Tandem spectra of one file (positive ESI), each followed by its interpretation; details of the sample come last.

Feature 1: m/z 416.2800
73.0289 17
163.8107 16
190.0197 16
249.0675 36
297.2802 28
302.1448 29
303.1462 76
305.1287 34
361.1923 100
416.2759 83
Low-mass fragments fit 73.0289 C3H5O2+. It comes off at 542 s.

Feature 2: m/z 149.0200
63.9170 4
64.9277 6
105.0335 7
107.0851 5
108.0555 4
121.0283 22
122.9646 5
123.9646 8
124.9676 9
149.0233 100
Not annotated. It comes off at 570 s.

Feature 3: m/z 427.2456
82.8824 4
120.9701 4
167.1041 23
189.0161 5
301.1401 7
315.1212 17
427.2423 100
Ranked ion formulas (unconfirmed): C24H36NaO5+ 0.14. It comes off at 463 s.

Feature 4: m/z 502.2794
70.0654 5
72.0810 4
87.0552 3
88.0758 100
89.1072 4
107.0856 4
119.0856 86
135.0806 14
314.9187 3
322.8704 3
Low-mass fragments fit 135.0806 C9H11O+, 119.0856 C9H11+, 88.0758 C4H10NO+, 70.0654 C4H8N+. It comes off at 301 s.

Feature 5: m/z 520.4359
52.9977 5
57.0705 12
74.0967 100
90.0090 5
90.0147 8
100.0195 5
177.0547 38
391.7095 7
Tentative composition C32H58NO4+. (p = 0.59). It comes off at 582 s.
Peak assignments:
57.0705: C4H9+
177.0547: C10H9O3+

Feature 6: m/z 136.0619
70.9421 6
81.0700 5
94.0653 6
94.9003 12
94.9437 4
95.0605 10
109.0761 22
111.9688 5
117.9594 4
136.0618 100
Tentative composition C5H6N5+. This spectrum alone may not be enough to confirm it. It comes off at 420 s.

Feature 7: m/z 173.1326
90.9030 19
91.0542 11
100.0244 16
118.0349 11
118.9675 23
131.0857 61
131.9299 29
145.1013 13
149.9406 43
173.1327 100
The ion is C13H17+. It comes off at 490 s.

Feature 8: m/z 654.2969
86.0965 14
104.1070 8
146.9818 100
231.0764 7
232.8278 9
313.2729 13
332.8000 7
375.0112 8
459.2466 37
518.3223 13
Low-mass fragments fit 104.1070 C5H14NO+, 86.0965 C5H12N+. It comes off at 356 s.

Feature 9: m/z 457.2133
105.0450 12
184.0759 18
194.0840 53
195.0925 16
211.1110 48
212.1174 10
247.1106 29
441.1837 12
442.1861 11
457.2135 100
Low-mass fragments fit 105.0450 C6H5N2+. It comes off at 480 s.

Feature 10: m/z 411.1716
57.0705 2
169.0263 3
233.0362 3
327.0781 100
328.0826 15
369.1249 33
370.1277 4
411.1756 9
Likely formula C24H27O4P ([M+H]+, ion C24H28O4P+). Class: Organic phosphoric acids and derivatives. (p = 1.00). It comes off at 469 s.
Peak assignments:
327.0781: C18H16O4P+
369.1249: C21H22O4P+
411.1756: C24H28O4P+ (precursor)
Possible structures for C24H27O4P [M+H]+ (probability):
Bis(2-isopropylphenyl) phenyl phosphate, CC(C)c1ccccc1OP(=O)(Oc1ccccc1)Oc1ccccc1C(C)C, p=18%
none of these, p=82%

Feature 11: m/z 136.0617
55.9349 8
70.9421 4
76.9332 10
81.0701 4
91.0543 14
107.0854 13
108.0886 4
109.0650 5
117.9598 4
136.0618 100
Tentative composition C5H6N5+. This spectrum alone may not be enough to confirm it. It comes off at 312 s.

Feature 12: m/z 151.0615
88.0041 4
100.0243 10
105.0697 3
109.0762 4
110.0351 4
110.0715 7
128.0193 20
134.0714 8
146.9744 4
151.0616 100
Low-mass fragments fit 110.0351 C4H4N3O+, 105.0697 C8H9+. It comes off at 391 s.

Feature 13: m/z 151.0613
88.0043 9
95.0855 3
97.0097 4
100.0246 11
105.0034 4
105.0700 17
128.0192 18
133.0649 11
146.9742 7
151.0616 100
Tentative composition C6H7N4O+. This spectrum alone may not be enough to confirm it. It comes off at 324 s.

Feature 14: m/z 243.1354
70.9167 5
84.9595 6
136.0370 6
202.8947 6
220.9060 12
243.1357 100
The ion is C14H20NaO2+. This ion alone may not settle the call. It comes off at 337 s.

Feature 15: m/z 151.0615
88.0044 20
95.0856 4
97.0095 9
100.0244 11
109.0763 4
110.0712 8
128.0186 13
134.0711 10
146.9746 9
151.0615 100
Tentative composition C6H7N4O+. This spectrum alone may not be enough to confirm it. It comes off at 427 s.

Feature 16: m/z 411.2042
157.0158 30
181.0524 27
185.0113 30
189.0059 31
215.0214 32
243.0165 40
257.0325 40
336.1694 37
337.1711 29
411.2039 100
Likely metal adduct ion. (p = 0.74). It comes off at 442 s.

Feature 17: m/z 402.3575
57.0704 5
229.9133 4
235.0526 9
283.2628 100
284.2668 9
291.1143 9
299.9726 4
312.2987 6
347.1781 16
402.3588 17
Ranked ion formulas (unconfirmed): C23H48NO4+ 0.45. It comes off at 550 s.

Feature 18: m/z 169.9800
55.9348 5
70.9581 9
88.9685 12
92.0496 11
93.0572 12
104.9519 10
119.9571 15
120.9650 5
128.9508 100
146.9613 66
Likely inorganic or metal-containing ion. (p = 0.80). It comes off at 553 s.

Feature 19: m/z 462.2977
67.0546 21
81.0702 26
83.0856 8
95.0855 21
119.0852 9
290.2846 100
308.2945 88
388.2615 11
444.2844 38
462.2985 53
Probably LPE O-18:3, C23H44NO6P, as [M+H]+. (p = 0.82). It comes off at 358 s.
Peak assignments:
67.0546: C5H7+
81.0702: C6H9+
83.0856: C6H11+
95.0855: C7H11+
119.0852: C9H11+
290.2846: C20H36N+
308.2945: C20H38NO+
388.2615: C20H39NO4P+
462.2985: C23H45NO6P+ (precursor)

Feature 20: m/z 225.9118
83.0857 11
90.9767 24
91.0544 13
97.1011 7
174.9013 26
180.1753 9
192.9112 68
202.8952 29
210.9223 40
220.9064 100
Likely inorganic or metal-containing ion. (p = 0.80). It comes off at 523 s.

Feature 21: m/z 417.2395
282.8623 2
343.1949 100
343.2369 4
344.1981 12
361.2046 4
Tentative composition C23H38KO4+. This ion alone may not settle the call. Much of the strong signal is not assigned to this ion. It comes off at 440 s.

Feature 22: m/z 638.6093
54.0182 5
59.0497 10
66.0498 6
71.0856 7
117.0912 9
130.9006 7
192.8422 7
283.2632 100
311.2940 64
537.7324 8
Tentative composition C40H80NO4+. (p = 0.85). It comes off at 566 s.
Peak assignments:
59.0497: C3H7O+
71.0856: C5H11+
117.0912: C6H13O2+
283.2632: C18H35O2+
311.2940: C20H39O2+

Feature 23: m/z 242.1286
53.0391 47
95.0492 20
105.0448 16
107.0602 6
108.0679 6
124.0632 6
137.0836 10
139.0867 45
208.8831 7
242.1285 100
Tentatively 5-methoxy-2-methyl-4-phenyldiazenylaniline, COc1cc(N)c(C)cc1N=Nc1ccccc1 or a related isomer (C14H15N3O, [M+H]+). Class: Benzene and substituted derivatives. (p = 0.51). It comes off at 307 s.
Peak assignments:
53.0391: C4H5+
95.0492: C6H7O+
105.0448: C6H5N2+
107.0602: C6H7N2+
108.0679: C6H8N2+•
124.0632: C6H8N2O+•
137.0836: C8H11NO+•
139.0867: C7H11N2O+
242.1285: C14H16N3O+ (precursor)
Possible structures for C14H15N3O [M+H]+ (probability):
2-methoxy-5-methyl-4-phenyldiazenylaniline, COc1cc(N=Nc2ccccc2)c(C)cc1N, p=30%
5-methoxy-2-methyl-4-phenyldiazenylaniline, COc1cc(N)c(C)cc1N=Nc1ccccc1, p=9%
5-methoxy-2-methyl-3-phenyldiazenylaniline, COc1cc(N)c(C)c(N=Nc2ccccc2)c1, p=4%
none of these, p=57%

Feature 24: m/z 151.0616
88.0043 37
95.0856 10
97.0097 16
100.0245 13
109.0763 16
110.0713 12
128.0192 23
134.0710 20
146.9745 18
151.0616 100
Unknown. It comes off at 457 s.

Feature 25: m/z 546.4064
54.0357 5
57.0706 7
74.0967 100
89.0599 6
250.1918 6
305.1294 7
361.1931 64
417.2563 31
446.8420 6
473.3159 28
Low-mass fragments fit 89.0599 C4H9O2+, 74.0967 C4H12N+. It comes off at 544 s.

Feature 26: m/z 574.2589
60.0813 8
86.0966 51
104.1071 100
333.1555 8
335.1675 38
Low-mass fragments fit 104.1071 C5H14NO+, 86.0966 C5H12N+, 60.0813 C3H10N+. It comes off at 349 s.

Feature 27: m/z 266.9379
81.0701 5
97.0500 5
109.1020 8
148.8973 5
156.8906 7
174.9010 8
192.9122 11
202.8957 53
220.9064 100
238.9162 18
Likely inorganic or metal-containing ion. (p = 0.80). It comes off at 514 s.

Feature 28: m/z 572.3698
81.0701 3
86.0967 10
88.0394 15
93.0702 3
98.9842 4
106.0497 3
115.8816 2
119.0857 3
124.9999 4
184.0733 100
Tentative composition C30H55NO7P+. Class: Glycerophospholipids. A better scan would help confirm this. (p = 0.88). It comes off at 379 s.
Peak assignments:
86.0967: C5H12N+
88.0394: C3H6NO2+
184.0733: C5H15NO4P+

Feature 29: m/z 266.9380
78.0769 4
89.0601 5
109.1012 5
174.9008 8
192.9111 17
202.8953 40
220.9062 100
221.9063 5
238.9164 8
Likely inorganic or metal-containing ion. (p = 0.80). It comes off at 545 s.

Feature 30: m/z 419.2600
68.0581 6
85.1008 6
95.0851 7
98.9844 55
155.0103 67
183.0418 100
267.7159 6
Low-mass fragments fit 95.0851 C7H11+, 85.1008 C6H13+. It comes off at 405 s.

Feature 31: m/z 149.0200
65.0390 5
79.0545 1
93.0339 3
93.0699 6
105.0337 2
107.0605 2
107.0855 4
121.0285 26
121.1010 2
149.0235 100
Low-mass fragments fit 93.0339 C6H5O+, 65.0390 C5H5+. It comes off at 458 s.

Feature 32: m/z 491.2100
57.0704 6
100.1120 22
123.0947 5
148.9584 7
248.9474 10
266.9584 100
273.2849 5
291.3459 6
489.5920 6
Low-mass fragments fit 100.1120 C6H14N+, 57.0704 C4H9+. It comes off at 543 s.

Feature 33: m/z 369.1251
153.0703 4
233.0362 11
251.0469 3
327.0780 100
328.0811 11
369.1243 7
Tentatively 2-Isopropylphenyl diphenyl phosphate, CC(C)c1ccccc1OP(=O)(Oc1ccccc1)Oc1ccccc1 (C21H21O4P, [M+H]+). Class: Organic phosphoric acids and derivatives. (p = 0.55). It comes off at 421 s.
Peak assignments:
233.0362: C12H10O3P+
327.0780: C18H16O4P+
369.1243: C21H22O4P+ (precursor)
Possible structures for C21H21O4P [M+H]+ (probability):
2-Isopropylphenyl diphenyl phosphate, CC(C)c1ccccc1OP(=O)(Oc1ccccc1)Oc1ccccc1, p=55%
diphenyl (4-propan-2-ylphenyl) phosphate, CC(C)c1ccc(OP(=O)(Oc2ccccc2)Oc2ccccc2)cc1, p=16%
none of these, p=29%

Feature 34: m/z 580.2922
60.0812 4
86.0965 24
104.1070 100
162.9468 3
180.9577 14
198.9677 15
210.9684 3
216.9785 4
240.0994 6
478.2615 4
Low-mass fragments fit 104.1070 C5H14NO+, 86.0965 C5H12N+. It comes off at 356 s.

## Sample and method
Organism: Mus musculus
Mass spectrometer: Q Exactive
Preparation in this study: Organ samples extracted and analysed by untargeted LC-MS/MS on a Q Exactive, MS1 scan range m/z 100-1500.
Sample: sex: female; material: lung
Study: ABX 3D Mouse Plates 22-28
